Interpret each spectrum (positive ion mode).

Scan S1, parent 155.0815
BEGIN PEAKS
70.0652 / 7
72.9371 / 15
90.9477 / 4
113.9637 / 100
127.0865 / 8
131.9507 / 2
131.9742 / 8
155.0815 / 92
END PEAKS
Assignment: The ion is C7H11N2O2+. Much of the strong signal is not assigned to this ion. The spectrum may be mixed. Eluted at 107 s. Energy setting: 30.

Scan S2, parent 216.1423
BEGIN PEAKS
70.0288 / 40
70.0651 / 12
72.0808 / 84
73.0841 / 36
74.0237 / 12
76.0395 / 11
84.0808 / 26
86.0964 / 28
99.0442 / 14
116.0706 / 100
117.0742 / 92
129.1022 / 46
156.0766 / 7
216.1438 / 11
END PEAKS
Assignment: Likely Valylproline, CC(C)C(N)C(=O)N1CCCC1C(=O)O or a close isomer (C10H18N2O3, [M+H]+). Class: Carboxylic acids and derivatives. What was isolated is the M+1 isotope of that ion. The spectrum may be mixed. Eluted at 107 s. Energy setting: 30.

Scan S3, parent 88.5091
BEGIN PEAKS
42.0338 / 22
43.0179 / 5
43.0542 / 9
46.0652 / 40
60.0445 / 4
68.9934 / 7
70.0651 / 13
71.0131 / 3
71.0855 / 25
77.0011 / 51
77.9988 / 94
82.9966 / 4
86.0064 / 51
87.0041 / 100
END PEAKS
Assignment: No confident formula. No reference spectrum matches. The spectrum may be mixed. Eluted at 107 s. Energy setting: 30.

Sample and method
Species: Lacticaseibacillus casei
Mass spectrometer: Thermo Orbitrap Exploris 120
Sample metadata: time: 2 hours; method: positive ion mode, reversed phase; genotype: wild type; treatment: hydrogen peroxide oxidative stress; material: bacterial cells; dose: 1.5 mM; medium: MRS
Title: Study on the metabolic pathways of evolutionary Lacticaseibacillus casei and wild-type Lacticaseibacillus casei under oxidative stress
